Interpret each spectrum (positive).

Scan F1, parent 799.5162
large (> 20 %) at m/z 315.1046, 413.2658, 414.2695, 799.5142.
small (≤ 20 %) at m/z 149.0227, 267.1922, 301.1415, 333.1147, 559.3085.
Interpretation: Tentative composition C41H76NaO13+. A better scan would help confirm this. It comes off at 17.8 min.
Peak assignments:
  799.5142: C41H76NaO13+ precursor
  333.1147: C12H22NaO9+
  267.1922: C14H28NaO3+
  149.0227: C8H5O3+

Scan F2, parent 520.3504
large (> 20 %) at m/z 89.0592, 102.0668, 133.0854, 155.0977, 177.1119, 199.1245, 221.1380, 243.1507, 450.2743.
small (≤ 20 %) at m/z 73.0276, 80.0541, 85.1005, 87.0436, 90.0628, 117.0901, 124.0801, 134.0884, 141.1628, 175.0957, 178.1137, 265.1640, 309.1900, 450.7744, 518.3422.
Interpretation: Fragments with one fitting formula: 141.1628 C10H21+, 89.0592 C4H9O2+, 87.0436 C4H7O2+, 85.1005 C6H13+, 73.0276 C3H5O2+. Commonly read as 89.0592 (polyethylene glycol unit), though other structures fit. It comes off at 11.4 min.

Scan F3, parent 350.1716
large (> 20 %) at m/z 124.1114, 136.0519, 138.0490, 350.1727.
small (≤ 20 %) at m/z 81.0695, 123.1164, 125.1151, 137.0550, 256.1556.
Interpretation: Fragments with one fitting formula: 123.1164 C9H15+, 81.0695 C6H9+. Candidate ion formulas, none certain: C17H24N3O5+ (82% of fragment height). It comes off at 11.4 min.

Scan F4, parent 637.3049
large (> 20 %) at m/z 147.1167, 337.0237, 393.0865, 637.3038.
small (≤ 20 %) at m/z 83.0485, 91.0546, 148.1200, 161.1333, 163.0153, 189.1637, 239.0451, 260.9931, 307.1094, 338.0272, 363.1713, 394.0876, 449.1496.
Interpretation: Fragments with one fitting formula: 161.1333 C12H17+, 147.1167 C11H15+, 91.0546 C7H7+. It comes off at 16.7 min.

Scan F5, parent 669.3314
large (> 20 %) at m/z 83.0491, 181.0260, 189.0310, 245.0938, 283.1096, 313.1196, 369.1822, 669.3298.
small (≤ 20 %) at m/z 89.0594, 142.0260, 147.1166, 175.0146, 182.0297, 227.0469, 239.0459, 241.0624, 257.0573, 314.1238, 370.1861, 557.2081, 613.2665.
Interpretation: Tentative composition C34H55O9P2+. It comes off at 15.4 min.
Peak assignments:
  669.3298: C34H55O9P2+ precursor
  613.2665: C30H47O9P2+ loss of C4H8
  557.2081: C26H39O9P2+
  369.1822: C19H30O5P+
  241.0624: C11H14O4P+
  227.0469: C10H12O4P+
  189.0310: C7H10O4P+
  181.0260: C5H10O5P+
  175.0146: C6H8O4P+
  147.1166: C11H15+
  83.0491: C5H7O+

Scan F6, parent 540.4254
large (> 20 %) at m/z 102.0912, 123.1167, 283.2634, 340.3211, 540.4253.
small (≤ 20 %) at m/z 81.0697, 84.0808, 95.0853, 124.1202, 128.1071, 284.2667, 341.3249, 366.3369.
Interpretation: Likely formula C31H57NO6 ([M+H]+, ion C31H58NO6+). Class: Fatty Acyls. It comes off at 14.0 min.
Candidates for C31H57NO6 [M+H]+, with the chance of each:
  CCCCCCCCCCCCCCCC(=O)OCCN1C(C)(C)CC(OC(=O)CCC(=O)O)CC1(C)C (in silico): 23%
  other: 77%
Peak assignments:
  540.4253: C31H58NO6+ precursor
  366.3369: C23H44NO2+
  340.3211: C21H42NO2+
  283.2634: C18H35O2+
  128.1071: C7H14NO+
  123.1167: C9H15+
  102.0912: C5H12NO+
  95.0853: C7H11+
  84.0808: C5H10N+
  81.0697: C6H9+

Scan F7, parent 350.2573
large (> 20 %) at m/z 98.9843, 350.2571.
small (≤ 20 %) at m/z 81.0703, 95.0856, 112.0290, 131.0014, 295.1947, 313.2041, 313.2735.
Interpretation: Fragments with one fitting formula: 95.0856 C7H11+, 81.0703 C6H9+. It comes off at 14.6 min.

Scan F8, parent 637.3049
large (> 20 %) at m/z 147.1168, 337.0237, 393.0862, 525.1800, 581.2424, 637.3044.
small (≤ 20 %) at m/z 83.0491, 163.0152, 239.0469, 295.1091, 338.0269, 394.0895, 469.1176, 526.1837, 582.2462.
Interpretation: Tentative composition C33H51O8P2+. It comes off at 15.5 min.
Peak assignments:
  637.3044: C33H51O8P2+ precursor
  581.2424: C29H43O8P2+ loss of C4H8
  525.1800: C25H35O8P2+
  469.1176: C21H27O8P2+
  393.0862: C15H23O8P2+
  163.0152: C5H8O4P+
  147.1168: C11H15+
  83.0491: C5H7O+

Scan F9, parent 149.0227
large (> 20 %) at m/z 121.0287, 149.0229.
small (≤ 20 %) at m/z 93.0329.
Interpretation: Tentative composition C8H5O3+. It comes off at 12.3 min.
Peak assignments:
  149.0229: C8H5O3+ precursor
  121.0287: C7H5O2+ loss of CO
  93.0329: C6H5O+ loss of C2O2

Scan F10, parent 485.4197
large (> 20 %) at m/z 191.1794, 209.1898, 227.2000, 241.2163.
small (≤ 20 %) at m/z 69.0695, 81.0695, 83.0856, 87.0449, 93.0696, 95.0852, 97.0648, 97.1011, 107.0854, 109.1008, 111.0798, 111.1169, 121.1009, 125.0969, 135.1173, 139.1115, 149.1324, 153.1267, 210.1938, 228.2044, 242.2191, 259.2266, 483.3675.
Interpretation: Likely formula C29H56O5 ([M+H]+, ion C29H57O5+). It comes off at 17.7 min.
Candidates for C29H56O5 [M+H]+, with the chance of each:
  CCCCCCCCCCCC(O)CC(=O)OC(CCCCCCCCCCC)CC(=O)OC (in silico): 11%
  other: 89%
Peak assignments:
  259.2266: C15H31O3+
  241.2163: C15H29O2+
  227.2000: C14H27O2+
  209.1898: C14H25O+
  191.1794: C14H23+
  153.1267: C10H17O+
  149.1324: C11H17+
  139.1115: C9H15O+
  135.1173: C10H15+
  125.0969: C8H13O+
  121.1009: C9H13+
  111.1169: C8H15+
  111.0798: C7H11O+
  109.1008: C8H13+
  107.0854: C8H11+
  97.1011: C7H13+
  97.0648: C6H9O+
  95.0852: C7H11+
  93.0696: C7H9+
  87.0449: C4H7O2+
  83.0856: C6H11+
  81.0695: C6H9+
  69.0695: C5H9+

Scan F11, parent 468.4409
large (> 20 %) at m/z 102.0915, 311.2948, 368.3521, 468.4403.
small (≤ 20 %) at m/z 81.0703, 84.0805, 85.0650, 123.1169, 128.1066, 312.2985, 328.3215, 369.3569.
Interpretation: [M+H]+ of C29H57NO3; a weak lead is CCCCCCCCCCCCCCCCCC(=O)OCCN1C(C)(C)CC(O)CC1(C)C or something close to it. It comes off at 15.2 min.
Candidates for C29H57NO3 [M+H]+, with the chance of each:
  CCCCCCCCCCCCCCCCCC(=O)OCCN1C(C)(C)CC(O)CC1(C)C: 36%
  other: 64%
Peak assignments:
  468.4403: C29H58NO3+ precursor
  368.3521: C23H46NO2+
  328.3215: C20H42NO2+
  311.2948: C20H39O2+
  128.1066: C7H14NO+
  123.1169: C9H15+
  102.0915: C5H12NO+
  85.0650: C5H9O+
  84.0805: C5H10N+
  81.0703: C6H9+

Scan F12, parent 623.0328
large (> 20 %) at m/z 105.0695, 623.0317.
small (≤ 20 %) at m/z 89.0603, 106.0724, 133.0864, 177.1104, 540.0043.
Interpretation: Fragments with one fitting formula: 105.0695 C8H9+, 89.0603 C4H9O2+. It comes off at 13.5 min.

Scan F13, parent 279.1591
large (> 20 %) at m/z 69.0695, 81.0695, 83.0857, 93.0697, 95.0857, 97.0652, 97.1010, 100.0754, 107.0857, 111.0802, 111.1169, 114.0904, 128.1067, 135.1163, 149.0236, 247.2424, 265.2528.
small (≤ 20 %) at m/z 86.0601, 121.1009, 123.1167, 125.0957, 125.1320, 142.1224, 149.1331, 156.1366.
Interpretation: Likely formula C16H22O4 ([M+H]+, ion C16H23O4+). It comes off at 14.8 min.
Candidates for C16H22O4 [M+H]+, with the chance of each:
  Dibutyl phthalate, CCCCOC(=O)c1ccccc1C(=O)OCCCC: 15%
  Diisobutyl phthalate, CC(C)COC(=O)c1ccccc1C(=O)OCC(C)C: 9%
  other: 76%
Peak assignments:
  149.1331: C11H17+
  149.0236: C8H5O3+
  135.1163: C10H15+
  125.1320: C9H17+
  125.0957: C8H13O+
  123.1167: C9H15+
  121.1009: C9H13+
  111.1169: C8H15+
  111.0802: C7H11O+
  107.0857: C8H11+
  97.1010: C7H13+
  97.0652: C6H9O+
  95.0857: C7H11+
  93.0697: C7H9+
  83.0857: C6H11+
  81.0695: C6H9+
  69.0695: C5H9+

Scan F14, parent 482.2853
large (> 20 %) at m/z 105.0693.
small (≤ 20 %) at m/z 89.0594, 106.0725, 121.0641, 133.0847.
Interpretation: Fragments with one fitting formula: 89.0594 C4H9O2+. Candidate ion formulas, none certain: C24H40N3O7+ (100% of fragment height). It comes off at 12.3 min.

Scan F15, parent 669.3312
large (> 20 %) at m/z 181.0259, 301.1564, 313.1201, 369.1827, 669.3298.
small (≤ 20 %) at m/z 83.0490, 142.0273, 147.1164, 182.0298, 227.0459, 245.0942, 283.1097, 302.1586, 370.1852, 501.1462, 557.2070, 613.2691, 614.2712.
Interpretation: Tentative composition C34H55O9P2+. It comes off at 16.0 min.
Peak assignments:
  669.3298: C34H55O9P2+ precursor
  613.2691: C30H47O9P2+ loss of C4H8
  557.2070: C26H39O9P2+
  501.1462: C22H31O9P2+
  369.1827: C19H30O5P+
  227.0459: C10H12O4P+
  181.0259: C5H10O5P+
  147.1164: C11H15+
  83.0490: C5H7O+

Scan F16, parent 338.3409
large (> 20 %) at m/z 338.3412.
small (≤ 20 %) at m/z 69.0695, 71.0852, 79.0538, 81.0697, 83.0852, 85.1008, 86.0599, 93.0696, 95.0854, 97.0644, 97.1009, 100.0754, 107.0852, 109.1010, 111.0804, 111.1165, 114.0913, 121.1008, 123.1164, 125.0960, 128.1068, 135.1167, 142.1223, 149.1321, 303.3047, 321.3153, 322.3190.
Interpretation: Likely formula C22H43NO ([M+H]+, ion C22H44NO+). Class: Fatty Acyls. It comes off at 17.7 min.
Peak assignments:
  338.3412: C22H44NO+ precursor
  321.3153: C22H41O+ loss of NH3
  303.3047: C22H39+ loss of H2O + NH3
  149.1321: C11H17+
  142.1223: C8H16NO+
  135.1167: C10H15+
  128.1068: C7H14NO+
  125.0960: C8H13O+
  123.1164: C9H15+
  121.1008: C9H13+
  114.0913: C6H12NO+
  111.1165: C8H15+
  111.0804: C7H11O+
  109.1010: C8H13+
  107.0852: C8H11+
  100.0754: C5H10NO+
  97.1009: C7H13+
  97.0644: C6H9O+
  95.0854: C7H11+
  93.0696: C7H9+
  86.0599: C4H8NO+
  85.1008: C6H13+
  83.0852: C6H11+
  81.0697: C6H9+
  79.0538: C6H7+
  71.0852: C5H11+
  69.0695: C5H9+

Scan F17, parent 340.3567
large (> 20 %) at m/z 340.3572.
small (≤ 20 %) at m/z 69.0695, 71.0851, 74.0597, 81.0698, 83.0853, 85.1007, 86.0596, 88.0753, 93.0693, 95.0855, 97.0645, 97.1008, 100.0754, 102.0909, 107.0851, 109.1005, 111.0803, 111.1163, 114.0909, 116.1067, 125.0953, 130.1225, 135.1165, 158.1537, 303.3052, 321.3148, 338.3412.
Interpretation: [M+H]+ of C22H45NO; probably Docosanamide, CCCCCCCCCCCCCCCCCCCCCC(N)=O or a near isomer. Class: Fatty Acyls. It comes off at 19.0 min.
Candidates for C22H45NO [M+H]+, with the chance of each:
  Docosanamide, CCCCCCCCCCCCCCCCCCCCCC(N)=O: 70%
  other: 30%
Peak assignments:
  340.3572: C22H46NO+ precursor
  158.1537: C9H20NO+
  135.1165: C10H15+
  130.1225: C7H16NO+
  125.0953: C8H13O+
  116.1067: C6H14NO+
  114.0909: C6H12NO+
  111.1163: C8H15+
  111.0803: C7H11O+
  109.1005: C8H13+
  107.0851: C8H11+
  102.0909: C5H12NO+
  100.0754: C5H10NO+
  97.1008: C7H13+
  97.0645: C6H9O+
  95.0855: C7H11+
  93.0693: C7H9+
  88.0753: C4H10NO+
  86.0596: C4H8NO+
  85.1007: C6H13+
  83.0853: C6H11+
  81.0698: C6H9+
  74.0597: C3H8NO+
  71.0851: C5H11+
  69.0695: C5H9+

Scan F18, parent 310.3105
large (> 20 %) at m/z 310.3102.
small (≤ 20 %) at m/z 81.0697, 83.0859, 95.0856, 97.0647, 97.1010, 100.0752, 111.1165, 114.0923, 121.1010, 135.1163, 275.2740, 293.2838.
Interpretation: Likely formula C20H39NO ([M+H]+, ion C20H40NO+). It comes off at 16.2 min.
Peak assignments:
  310.3102: C20H40NO+ precursor
  293.2838: C20H37O+ loss of NH3
  275.2740: C20H35+ loss of H2O + NH3
  135.1163: C10H15+
  121.1010: C9H13+
  114.0923: C6H12NO+
  111.1165: C8H15+
  100.0752: C5H10NO+
  97.1010: C7H13+
  97.0647: C6H9O+
  95.0856: C7H11+
  83.0859: C6H11+
  81.0697: C6H9+

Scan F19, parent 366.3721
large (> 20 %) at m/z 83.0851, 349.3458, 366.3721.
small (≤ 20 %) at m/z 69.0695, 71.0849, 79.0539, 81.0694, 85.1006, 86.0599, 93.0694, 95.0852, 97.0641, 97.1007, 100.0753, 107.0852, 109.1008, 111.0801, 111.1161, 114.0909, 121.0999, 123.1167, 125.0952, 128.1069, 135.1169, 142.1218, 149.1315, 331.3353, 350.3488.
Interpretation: Likely formula C24H47NO ([M+H]+, ion C24H48NO+). Class: Fatty Acyls. It comes off at 19.0 min.
Peak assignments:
  366.3721: C24H48NO+ precursor
  349.3458: C24H45O+ loss of NH3
  331.3353: C24H43+ loss of H2O + NH3
  149.1315: C11H17+
  142.1218: C8H16NO+
  135.1169: C10H15+
  128.1069: C7H14NO+
  125.0952: C8H13O+
  123.1167: C9H15+
  121.0999: C9H13+
  114.0909: C6H12NO+
  111.1161: C8H15+
  111.0801: C7H11O+
  109.1008: C8H13+
  107.0852: C8H11+
  100.0753: C5H10NO+
  97.1007: C7H13+
  97.0641: C6H9O+
  95.0852: C7H11+
  93.0694: C7H9+
  86.0599: C4H8NO+
  85.1006: C6H13+
  83.0851: C6H11+
  81.0694: C6H9+
  79.0539: C6H7+
  71.0849: C5H11+
  69.0695: C5H9+

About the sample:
Species: Burkholderia cenocepacia
Instrument: impact II
Genotype: wild type
Strain: J2315
Method: positive mode, impact II
Medium: M9 minimal medium
Extract: ethyl acetate
Title: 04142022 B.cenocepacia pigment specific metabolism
